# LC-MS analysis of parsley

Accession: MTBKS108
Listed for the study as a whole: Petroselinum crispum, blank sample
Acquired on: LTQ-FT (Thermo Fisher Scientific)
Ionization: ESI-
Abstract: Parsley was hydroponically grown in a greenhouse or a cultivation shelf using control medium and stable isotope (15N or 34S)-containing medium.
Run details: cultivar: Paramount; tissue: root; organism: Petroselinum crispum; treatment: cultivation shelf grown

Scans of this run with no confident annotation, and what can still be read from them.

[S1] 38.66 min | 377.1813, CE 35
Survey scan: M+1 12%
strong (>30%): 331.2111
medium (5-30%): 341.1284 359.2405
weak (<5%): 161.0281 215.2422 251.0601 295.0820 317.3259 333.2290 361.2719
Ion formula probably C17H29O9-. This scan alone may not settle the call. Much of the strong signal is not assigned to this ion.

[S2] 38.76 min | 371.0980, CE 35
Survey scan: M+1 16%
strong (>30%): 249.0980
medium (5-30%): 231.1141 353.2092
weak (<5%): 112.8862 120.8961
Ion formula probably C16H19O10-.

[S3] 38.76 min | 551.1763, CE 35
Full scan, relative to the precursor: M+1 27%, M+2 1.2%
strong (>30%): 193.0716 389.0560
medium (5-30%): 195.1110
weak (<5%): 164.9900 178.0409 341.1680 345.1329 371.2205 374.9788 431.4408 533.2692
Formula: undetermined. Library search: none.

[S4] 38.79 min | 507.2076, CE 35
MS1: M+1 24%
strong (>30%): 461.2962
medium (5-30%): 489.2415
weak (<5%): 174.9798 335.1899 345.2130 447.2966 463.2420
Ion formula probably C22H35O13-. This scan alone may not settle the call. Much of the strong signal is not assigned to this ion.

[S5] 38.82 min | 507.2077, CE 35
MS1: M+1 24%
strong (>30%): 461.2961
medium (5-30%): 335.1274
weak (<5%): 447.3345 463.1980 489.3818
Ion formula probably C22H35O13-. This scan alone may not settle the call. Much of the strong signal is not assigned to this ion.

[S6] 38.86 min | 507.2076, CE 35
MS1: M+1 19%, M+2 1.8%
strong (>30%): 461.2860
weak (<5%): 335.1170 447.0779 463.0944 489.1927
Ion formula probably C22H35O13-. This scan alone may not settle the call. Much of the strong signal is not assigned to this ion.

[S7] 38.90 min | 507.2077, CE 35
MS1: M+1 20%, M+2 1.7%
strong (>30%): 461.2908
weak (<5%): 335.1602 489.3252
Ion formula probably C22H35O13-. This scan alone may not settle the call. Much of the strong signal is not assigned to this ion.

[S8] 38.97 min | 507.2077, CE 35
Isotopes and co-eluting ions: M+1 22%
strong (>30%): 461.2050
Ion formula probably C22H35O13-. This scan alone may not settle the call. Confidence 0.70.
Peak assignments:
461.2050 C21H33O11- (loss of CH2O2)
